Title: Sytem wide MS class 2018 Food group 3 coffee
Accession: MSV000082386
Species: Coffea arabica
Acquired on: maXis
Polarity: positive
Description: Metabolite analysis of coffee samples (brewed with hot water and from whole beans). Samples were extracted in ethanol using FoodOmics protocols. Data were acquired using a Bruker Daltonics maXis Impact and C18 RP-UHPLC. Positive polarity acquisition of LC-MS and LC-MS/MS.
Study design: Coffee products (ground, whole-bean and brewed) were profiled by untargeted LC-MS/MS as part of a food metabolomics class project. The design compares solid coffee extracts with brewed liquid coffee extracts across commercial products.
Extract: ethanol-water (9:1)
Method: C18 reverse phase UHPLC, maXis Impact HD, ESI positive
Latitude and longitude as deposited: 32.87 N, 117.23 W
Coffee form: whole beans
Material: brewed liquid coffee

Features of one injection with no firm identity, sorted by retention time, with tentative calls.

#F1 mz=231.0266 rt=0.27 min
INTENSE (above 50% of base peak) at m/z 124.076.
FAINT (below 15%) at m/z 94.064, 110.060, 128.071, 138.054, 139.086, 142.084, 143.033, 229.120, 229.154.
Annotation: Tentative formulas, best first: C8H11N2O2S2+ (score 0.09, explains 55%).

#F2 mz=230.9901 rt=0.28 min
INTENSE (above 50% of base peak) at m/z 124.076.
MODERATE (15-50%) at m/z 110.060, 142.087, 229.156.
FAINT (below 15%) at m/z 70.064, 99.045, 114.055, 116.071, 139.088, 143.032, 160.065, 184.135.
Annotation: No annotation.

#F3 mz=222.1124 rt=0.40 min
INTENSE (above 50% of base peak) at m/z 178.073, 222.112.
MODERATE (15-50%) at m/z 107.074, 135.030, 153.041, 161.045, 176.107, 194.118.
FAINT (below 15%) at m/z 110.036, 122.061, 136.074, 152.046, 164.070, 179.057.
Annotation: The ion is C12H16NO3+. This ion alone may not settle the call.

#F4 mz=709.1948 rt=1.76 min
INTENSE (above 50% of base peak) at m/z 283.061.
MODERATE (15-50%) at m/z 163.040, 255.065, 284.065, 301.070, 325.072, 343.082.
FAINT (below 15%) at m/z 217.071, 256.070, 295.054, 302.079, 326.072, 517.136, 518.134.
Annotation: C32H37O18+; most likely C32H36O18 as [M+H]+. No structure assigned.

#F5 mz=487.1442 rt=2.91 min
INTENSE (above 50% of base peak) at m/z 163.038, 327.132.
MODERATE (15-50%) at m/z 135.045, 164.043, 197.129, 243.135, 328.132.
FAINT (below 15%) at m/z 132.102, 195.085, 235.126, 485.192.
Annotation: Fragments with one fitting formula: 132.102 C6H14NO2+.

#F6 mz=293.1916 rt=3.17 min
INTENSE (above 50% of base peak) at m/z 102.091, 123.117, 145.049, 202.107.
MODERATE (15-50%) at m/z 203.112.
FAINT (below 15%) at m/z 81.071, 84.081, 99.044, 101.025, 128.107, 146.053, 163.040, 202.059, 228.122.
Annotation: Fragments with one fitting formula: 123.117 C9H15+, 84.081 C5H10N+.

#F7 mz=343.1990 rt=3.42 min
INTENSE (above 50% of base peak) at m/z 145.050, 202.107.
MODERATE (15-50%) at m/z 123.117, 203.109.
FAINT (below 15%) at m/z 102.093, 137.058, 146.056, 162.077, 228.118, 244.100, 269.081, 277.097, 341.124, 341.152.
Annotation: Fragments with one fitting formula: 123.117 C9H15+.

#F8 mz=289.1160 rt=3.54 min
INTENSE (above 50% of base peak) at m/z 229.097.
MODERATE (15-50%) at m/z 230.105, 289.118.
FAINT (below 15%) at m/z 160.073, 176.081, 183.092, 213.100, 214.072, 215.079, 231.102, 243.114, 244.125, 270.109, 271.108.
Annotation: Tentative formulas, best first: C13H18N2NaO4+ (score 0.20, explains 65%).

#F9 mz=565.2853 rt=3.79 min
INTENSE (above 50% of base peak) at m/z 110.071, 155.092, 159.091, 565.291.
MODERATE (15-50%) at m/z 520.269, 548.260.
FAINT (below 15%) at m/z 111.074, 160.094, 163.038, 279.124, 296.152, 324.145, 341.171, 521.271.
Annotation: Fragments with one fitting formula: 155.092 C6H11N4O+, 110.071 C5H8N3+.

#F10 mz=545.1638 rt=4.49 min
INTENSE (above 50% of base peak) at m/z 191.070 [C11H11O3+].
MODERATE (15-50%) at m/z 163.039.
FAINT (below 15%) at m/z 110.070, 135.045 [C8H7O2+], 145.028 [C9H5O2+], 163.074, 164.042, 177.053, 192.073, 195.089, 255.064, 543.249.
Annotation: C27H29O12+; most likely C27H28O12 as [M+H]+. No structure assigned. A better scan would help confirm this. Confidence 0.71.
